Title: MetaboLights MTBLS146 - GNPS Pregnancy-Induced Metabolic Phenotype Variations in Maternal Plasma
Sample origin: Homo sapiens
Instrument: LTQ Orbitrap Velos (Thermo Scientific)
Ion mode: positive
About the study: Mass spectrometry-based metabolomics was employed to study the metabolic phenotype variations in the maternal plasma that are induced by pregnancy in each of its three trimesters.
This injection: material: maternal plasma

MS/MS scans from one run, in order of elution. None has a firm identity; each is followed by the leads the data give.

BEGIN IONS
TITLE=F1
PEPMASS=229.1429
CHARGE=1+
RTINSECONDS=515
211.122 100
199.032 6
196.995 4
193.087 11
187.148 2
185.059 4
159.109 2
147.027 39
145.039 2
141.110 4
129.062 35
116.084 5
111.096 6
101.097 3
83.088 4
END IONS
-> Tentative composition C12H21O4+. This scan alone may not settle the call. Much of the strong signal is not assigned to this ion.

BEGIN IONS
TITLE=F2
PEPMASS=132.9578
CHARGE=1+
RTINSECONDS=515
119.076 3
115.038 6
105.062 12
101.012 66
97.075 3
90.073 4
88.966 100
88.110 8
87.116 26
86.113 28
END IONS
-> Likely inorganic or metal-containing ion. This scan alone may not settle the call. Confidence 0.68.

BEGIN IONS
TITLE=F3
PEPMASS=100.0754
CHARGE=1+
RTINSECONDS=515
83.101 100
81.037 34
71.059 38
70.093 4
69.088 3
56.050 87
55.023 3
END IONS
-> The ion is C5H10NO+. This scan alone may not settle the call. Much of the strong signal is not assigned to this ion.

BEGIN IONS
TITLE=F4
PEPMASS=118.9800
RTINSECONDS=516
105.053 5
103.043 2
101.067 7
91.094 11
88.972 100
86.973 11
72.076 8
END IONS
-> Likely inorganic or metal-containing ion. Confidence 0.80.

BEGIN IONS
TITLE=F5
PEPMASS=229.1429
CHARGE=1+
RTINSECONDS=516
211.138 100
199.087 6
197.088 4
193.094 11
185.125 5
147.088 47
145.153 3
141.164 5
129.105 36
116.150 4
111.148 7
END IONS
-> Tentative composition C12H21O4+. This scan alone may not settle the call. Much of the strong signal is not assigned to this ion.

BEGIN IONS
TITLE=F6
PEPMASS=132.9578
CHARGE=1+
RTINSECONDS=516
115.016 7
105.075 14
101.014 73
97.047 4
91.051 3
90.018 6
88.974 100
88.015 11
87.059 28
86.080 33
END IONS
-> Likely inorganic or metal-containing ion. This scan alone may not settle the call. Confidence 0.70.

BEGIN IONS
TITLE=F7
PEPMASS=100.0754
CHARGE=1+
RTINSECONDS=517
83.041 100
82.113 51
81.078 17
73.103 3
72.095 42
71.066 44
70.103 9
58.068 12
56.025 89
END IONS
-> Tentative composition C5H10NO+. Much of the strong signal is not assigned to this ion.

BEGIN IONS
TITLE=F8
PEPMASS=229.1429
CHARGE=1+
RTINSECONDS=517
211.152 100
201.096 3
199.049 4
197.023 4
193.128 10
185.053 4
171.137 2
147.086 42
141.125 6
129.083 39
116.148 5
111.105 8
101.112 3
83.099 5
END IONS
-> Tentative composition C12H21O4+. This scan alone may not settle the call. Much of the strong signal is not assigned to this ion.

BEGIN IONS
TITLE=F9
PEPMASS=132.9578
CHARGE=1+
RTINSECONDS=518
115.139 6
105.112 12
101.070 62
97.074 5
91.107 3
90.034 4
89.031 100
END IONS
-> Likely inorganic or metal-containing ion. This scan alone may not settle the call. Confidence 0.60.

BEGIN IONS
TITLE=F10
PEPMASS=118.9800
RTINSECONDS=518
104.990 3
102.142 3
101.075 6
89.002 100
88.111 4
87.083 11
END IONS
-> Likely inorganic or metal-containing ion. This scan alone may not settle the call. Confidence 0.78.

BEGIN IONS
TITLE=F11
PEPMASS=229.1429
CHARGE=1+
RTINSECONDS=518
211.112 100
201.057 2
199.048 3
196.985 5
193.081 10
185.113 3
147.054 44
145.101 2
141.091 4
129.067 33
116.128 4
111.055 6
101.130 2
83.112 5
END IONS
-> The ion is C12H21O4+. This scan alone may not settle the call. Much of the strong signal is not assigned to this ion.

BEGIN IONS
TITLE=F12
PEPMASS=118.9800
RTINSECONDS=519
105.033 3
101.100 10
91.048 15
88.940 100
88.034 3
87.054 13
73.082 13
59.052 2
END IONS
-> Likely inorganic or metal-containing ion. This scan alone may not settle the call. Confidence 0.78.

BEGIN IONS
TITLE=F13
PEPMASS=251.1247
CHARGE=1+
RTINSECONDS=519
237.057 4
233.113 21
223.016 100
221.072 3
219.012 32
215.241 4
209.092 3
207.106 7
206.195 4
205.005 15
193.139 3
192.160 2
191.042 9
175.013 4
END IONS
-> The ion is C12H20NaO4+. Another ion of the same compound would help confirm this. Much of the strong signal is not assigned to this ion.

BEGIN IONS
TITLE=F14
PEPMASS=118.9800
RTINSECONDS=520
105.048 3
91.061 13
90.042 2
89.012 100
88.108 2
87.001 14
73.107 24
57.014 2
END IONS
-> Likely inorganic or metal-containing ion. This scan alone may not settle the call. Confidence 0.78.

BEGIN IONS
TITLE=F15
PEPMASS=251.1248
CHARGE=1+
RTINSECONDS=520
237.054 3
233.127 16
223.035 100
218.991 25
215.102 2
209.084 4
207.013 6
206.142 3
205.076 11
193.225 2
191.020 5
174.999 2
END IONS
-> Tentative composition C12H20NaO4+. Another ion of the same compound would help confirm this. Much of the strong signal is not assigned to this ion.
